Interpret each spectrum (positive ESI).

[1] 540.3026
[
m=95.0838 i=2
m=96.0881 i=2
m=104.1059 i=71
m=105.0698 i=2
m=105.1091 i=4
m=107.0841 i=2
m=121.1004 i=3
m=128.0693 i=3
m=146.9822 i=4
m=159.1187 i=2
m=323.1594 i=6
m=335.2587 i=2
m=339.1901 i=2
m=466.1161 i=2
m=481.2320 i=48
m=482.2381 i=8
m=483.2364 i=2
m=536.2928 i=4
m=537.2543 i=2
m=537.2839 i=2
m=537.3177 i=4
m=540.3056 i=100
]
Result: Composition C26H48NNaO7P+; not identified further. RT 6.1 min.

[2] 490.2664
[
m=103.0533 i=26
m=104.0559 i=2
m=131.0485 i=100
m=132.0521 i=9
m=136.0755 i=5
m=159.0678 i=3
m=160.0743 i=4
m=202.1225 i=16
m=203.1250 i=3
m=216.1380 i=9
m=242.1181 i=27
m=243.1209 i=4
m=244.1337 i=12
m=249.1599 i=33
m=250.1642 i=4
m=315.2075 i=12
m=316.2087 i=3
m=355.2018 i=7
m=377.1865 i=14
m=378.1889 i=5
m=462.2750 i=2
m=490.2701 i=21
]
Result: Ion formula probably C29H36N3O4+. RT 6.2 min.
Fragment ions: m/z 103.0533 C8H7+; m/z 131.0485 C9H7O+; m/z 136.0755 C8H10NO+; m/z 202.1225 C13H16NO+; m/z 216.1380 C14H18NO+; m/z 242.1181 C15H16NO2+; m/z 244.1337 C15H18NO2+; m/z 249.1599 C14H21N2O2+; m/z 315.2075 C19H27N2O2+; m/z 355.2018 C21H27N2O3+; m/z 377.1865 C23H25N2O3+; m/z 490.2701 C29H36N3O4+ precursor

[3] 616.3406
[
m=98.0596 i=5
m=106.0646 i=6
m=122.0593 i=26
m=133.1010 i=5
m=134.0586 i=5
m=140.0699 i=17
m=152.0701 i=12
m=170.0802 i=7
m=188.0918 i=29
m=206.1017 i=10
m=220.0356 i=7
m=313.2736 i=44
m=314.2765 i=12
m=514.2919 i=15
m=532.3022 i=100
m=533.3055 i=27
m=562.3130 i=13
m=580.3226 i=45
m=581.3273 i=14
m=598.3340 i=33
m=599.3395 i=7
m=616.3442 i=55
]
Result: Ion C27H55NO12P+, likely [M+H]+ of C27H54NO12P; structure open. Likely class: Glycerophospholipids. RT 6.4 min.
Fragment ions: m/z 98.0596 C5H8NO+; m/z 106.0646 C7H8N+; m/z 122.0593 C7H8NO+; m/z 133.1010 C10H13+; m/z 140.0699 C7H10NO2+; m/z 152.0701 C8H10NO2+; m/z 188.0918 C8H14NO4+; m/z 206.1017 C8H16NO5+; m/z 313.2736 C19H37O3+; m/z 514.2919 C26H45NO7P+; m/z 532.3022 C26H47NO8P+; m/z 562.3130 C27H49NO9P+; m/z 598.3340 C27H53NO11P+; m/z 616.3442 C27H55NO12P+ precursor
Structure candidates for C27H54NO12P [M+H]+, most likely first: CCCCCCCCCCCCCCCC(=O)OCC(O)COP(=O)(O)OCCNCC1(O)OCC(O)C(O)C1O (0.34); CCCCCCCCCCCCCCCC(=O)OC(CO)COP(=O)(O)OCCNCC1(O)OCC(O)C(O)C1O (0.12); not listed (0.54)

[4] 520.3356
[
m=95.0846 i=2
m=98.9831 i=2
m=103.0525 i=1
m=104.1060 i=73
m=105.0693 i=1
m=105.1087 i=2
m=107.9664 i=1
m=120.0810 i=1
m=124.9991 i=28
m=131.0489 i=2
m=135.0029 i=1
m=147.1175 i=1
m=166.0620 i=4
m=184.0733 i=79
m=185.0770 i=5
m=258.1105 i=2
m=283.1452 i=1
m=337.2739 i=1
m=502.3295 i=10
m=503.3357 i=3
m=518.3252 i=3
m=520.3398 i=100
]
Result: Ion C26H51NO7P+, likely [M+H]+ of C26H50NO7P; structure open. Likely class: Glycerophospholipids. RT 6.5 min.
Fragment ions: m/z 104.1060 C5H14NO+; m/z 124.9991 C2H6O4P+; m/z 166.0620 C5H13NO3P+; m/z 184.0733 C5H15NO4P+; m/z 502.3295 C26H49NO6P+; m/z 520.3398 C26H51NO7P+ precursor

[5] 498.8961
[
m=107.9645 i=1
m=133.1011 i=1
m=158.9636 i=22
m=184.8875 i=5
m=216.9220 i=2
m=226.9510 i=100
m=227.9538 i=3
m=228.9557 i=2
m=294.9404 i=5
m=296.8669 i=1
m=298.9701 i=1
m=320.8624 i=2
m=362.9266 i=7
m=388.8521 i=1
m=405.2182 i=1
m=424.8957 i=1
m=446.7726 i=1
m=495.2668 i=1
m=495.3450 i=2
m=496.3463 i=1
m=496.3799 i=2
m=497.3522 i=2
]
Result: Reads as inorganic or metal-containing ion. RT 8.7 min.

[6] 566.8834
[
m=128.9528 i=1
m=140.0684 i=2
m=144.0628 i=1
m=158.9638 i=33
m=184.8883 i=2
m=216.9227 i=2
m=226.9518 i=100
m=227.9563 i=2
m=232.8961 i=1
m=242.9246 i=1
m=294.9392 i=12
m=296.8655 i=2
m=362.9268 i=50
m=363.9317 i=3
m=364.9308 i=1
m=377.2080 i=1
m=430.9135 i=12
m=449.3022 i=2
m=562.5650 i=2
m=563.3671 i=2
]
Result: Reads as inorganic or metal-containing ion. RT 9.5 min.

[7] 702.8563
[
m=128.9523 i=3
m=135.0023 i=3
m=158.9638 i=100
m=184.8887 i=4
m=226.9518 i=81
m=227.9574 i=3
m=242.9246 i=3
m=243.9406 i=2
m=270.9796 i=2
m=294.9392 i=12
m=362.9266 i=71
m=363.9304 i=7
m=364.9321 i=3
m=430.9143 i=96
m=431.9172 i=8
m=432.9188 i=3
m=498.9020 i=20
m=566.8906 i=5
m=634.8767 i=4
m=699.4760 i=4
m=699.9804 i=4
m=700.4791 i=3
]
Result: Likely salt cluster ion: C10H6O16F6Na9+. RT 9.8 min.

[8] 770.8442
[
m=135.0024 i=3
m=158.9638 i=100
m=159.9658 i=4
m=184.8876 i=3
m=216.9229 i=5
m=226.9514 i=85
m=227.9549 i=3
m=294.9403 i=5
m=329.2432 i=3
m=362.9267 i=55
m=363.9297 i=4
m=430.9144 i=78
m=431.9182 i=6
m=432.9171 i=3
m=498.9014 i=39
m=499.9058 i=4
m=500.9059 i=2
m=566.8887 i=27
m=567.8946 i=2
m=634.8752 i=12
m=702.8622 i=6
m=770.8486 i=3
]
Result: Likely salt cluster ion: C11H7O18F6Na10+. RT 9.8 min.

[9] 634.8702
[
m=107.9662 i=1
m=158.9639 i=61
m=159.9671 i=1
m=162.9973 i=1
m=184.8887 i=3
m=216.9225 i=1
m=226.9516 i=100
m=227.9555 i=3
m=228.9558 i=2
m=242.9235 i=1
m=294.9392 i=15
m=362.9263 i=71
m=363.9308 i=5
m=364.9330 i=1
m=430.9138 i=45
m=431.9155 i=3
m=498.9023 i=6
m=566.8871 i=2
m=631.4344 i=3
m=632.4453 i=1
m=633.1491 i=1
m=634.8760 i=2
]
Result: Reads as inorganic or metal-containing ion. RT 9.9 min.

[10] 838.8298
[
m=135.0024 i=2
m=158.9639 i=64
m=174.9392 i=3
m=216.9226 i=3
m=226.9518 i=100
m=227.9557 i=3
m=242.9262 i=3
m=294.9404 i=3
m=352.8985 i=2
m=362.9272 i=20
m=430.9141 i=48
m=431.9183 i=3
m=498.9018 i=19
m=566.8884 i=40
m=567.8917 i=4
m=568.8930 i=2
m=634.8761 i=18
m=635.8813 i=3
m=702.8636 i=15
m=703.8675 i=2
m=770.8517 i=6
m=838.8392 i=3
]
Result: Likely salt cluster ion: C9H16O25P2Na11+. RT 10.2 min.

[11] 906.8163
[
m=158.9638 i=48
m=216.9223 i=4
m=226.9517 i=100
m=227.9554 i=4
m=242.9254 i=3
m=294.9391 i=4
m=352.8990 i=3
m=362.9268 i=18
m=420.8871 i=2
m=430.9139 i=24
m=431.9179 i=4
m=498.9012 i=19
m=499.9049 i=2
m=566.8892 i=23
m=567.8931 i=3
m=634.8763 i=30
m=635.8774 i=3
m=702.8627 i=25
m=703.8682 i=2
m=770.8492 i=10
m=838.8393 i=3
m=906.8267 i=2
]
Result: Likely salt cluster ion: C13H13O26Na14+. RT 10.2 min.

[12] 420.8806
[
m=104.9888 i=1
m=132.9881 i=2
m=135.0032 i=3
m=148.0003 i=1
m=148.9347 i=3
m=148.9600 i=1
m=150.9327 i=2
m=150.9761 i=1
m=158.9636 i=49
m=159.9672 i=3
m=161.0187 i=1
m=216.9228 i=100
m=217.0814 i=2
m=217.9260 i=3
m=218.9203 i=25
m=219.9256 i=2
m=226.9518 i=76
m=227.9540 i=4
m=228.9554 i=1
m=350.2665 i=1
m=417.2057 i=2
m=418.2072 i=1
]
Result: Reads as inorganic or metal-containing ion. RT 10.5 min.

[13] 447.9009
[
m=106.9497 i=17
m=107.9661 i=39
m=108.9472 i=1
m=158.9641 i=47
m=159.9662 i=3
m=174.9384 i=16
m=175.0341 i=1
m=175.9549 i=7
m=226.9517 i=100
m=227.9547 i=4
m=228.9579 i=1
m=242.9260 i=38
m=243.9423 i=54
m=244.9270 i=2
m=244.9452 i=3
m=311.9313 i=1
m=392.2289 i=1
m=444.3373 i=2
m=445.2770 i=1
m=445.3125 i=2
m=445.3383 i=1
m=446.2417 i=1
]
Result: Reads as inorganic or metal-containing ion. RT 11.1 min.

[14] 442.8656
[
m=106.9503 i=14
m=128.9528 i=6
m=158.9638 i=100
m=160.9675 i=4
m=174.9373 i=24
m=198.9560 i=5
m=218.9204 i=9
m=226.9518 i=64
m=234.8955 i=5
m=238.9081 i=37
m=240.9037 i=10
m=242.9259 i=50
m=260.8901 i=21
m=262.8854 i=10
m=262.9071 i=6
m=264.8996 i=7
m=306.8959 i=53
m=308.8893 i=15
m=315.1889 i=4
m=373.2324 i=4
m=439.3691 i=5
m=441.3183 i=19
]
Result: Reads as inorganic or metal-containing ion. RT 11.3 min.

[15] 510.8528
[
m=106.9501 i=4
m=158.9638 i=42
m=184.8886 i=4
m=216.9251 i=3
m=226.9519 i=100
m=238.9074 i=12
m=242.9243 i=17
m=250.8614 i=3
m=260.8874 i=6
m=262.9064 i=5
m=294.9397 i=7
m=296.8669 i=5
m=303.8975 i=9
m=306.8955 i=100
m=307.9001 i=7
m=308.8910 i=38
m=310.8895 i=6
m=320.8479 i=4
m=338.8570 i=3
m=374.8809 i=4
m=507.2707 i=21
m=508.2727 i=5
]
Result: Reads as inorganic or metal-containing ion. RT 11.3 min.

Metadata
Organism or sample type: Parietaria judaica
Acquired on: maXis
Preparation in this study: Freeze-dried plant material extracted three times with methanol; analysed on a maXis QTOF mass spectrometer.
Study design: Methanol extracts of Parietaria judaica aerial parts and roots were analysed by LC-MS. The design allows comparison of plant tissues.
Method: maXis QTOF
Material: aerial parts
Extract: methanol
Study: Parietaria judaica aerial and root extracts
Keywords: Plant, Extracts
